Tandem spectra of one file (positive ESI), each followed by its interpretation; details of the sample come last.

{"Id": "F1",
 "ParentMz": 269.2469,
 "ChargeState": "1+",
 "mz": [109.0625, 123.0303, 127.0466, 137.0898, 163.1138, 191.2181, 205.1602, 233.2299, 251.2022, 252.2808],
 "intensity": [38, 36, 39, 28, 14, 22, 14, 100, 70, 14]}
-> Ion formula C17H33O2+; adduct and structure open. A better scan would help confirm this. Much of the strong signal is not assigned to this ion. Eluted at 798 s.

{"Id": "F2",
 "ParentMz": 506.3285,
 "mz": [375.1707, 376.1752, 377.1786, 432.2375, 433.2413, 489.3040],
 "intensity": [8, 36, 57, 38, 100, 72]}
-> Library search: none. Tentative formulas, best first: C29H48NO4S+ (score 0.59, explains 54%); C23H49NNaO9+ (score 0.11, explains 48%). Under C29H48NO4S+: fragments: 489.3040 C29H45O4S+, 433.2413 C25H37O4S+, 377.1786 C21H29O4S+. Neutral losses: NH3 to 489.3040. Eluted at 814 s.

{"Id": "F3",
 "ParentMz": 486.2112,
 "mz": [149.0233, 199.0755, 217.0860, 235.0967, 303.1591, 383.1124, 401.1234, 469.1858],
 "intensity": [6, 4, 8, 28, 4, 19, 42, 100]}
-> Likely formula C26H28O8 ([M+NH4]+, ion C26H32NO8+). Eluted at 804 s.
Candidates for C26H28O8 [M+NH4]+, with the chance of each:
CC1(C)COC(=O)c2cccc(c2)C(=O)OCC(C)(C)COC(=O)c2cccc(c2)C(=O)OC1 0.17
CC1(C)COC(=O)c2ccc(cc2)C(=O)OCC(C)(C)COC(=O)c2ccc(cc2)C(=O)OC1 0.16
O=C1OCCCCCOC(=O)c2ccc(cc2)C(=O)OCCCCCOC(=O)c2ccc1cc2 0.15
CC1(C)COC(=O)c2ccccc2C(=O)OCC(C)(C)COC(=O)c2ccccc2C(=O)OC1 0.04
something else 0.48
Peaks:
469.1858 C26H29O8+ loss of NH3
401.1234 C21H21O8+ loss of C5H11N
383.1124 C21H19O7+
303.1591 C18H23O4+
235.0967 C13H15O4+
217.0860 C13H13O3+
149.0233 C8H5O3+

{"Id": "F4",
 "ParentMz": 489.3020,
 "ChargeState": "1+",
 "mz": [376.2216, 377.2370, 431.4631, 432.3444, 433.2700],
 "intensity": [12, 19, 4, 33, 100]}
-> Ion formula probably C29H44O4P+. The selected precursor is its M+2 isotope peak. Eluted at 802 s.

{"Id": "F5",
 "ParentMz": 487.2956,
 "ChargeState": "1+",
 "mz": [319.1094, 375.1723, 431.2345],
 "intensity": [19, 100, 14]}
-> [M+H]+ of C29H43O4P; best candidate, uncertain: CC(C)(C)c1cc2c(c(C(C)(C)C)c1)OP(=O)(O)Oc1c(cc(C(C)(C)C)cc1C(C)(C)C)C2. Class: Organic phosphoric acids and derivatives. Eluted at 787 s.
Candidates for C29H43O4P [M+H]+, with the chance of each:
CC(C)(C)c1cc2c(c(C(C)(C)C)c1)OP(=O)(O)Oc1c(cc(C(C)(C)C)cc1C(C)(C)C)C2 0.54
CC(C)(C)c1ccc2c(C(C)(C)C)c1Cc1c(C(C)(C)C)ccc(c1C(C)(C)C)OP(=O)(O)O2 0.04
COP1(=O)Oc2c(cc(C(C)(C)C)cc2C(C)(C)C)-c2cc(C(C)(C)C)cc(C(C)(C)C)c2O1 0.04
CC(C)(C)c1cc2c(c(C(C)(C)C)c1)Cc1c(cc(C(C)(C)C)cc1C(C)(C)C)OP(=O)(O)O2 0.04
something else 0.34
Peaks:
431.2345 C25H36O4P+ loss of C4H8
375.1723 C21H28O4P+
319.1094 C17H20O4P+

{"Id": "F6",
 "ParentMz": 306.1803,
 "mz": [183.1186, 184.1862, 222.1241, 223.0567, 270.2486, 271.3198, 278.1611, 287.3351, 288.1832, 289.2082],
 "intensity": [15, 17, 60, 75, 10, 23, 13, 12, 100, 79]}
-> Ion formula probably C16H24N3O3+. A better scan would help confirm this. Much of the strong signal is not assigned to this ion. Eluted at 808 s.

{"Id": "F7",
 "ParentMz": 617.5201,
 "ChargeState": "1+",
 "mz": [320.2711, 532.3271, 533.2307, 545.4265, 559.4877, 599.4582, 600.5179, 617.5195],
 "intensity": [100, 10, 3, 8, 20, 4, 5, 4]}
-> Ion formula probably C36H70N2NaO4+. Another ion of the same compound would help confirm this. Eluted at 818 s.
Peaks:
617.5195 C36H70N2NaO4+ (precursor)
320.2711 C21H36O2+•

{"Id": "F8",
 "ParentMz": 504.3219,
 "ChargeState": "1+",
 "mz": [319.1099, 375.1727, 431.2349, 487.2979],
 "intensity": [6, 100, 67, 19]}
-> Ion formula probably C29H47NO4P+. Eluted at 786 s.
Candidates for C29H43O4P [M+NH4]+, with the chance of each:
CC(C)(C)c1cc2c(c(C(C)(C)C)c1)OP(=O)(O)Oc1c(cc(C(C)(C)C)cc1C(C)(C)C)C2 0.47
something else 0.53
Peaks:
487.2979 C29H44O4P+ loss of NH3
431.2349 C25H36O4P+ loss of C4H11N
375.1727 C21H28O4P+
319.1099 C17H20O4P+

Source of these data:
Species: Homo sapiens
Instrument: LTQ Orbitrap Velos
Time: 12 hours
Treatment: MERS-CoV delta16 mutant infection
Material: Calu-3 2B4 cells
Method: lipidomics, positive mode
Study: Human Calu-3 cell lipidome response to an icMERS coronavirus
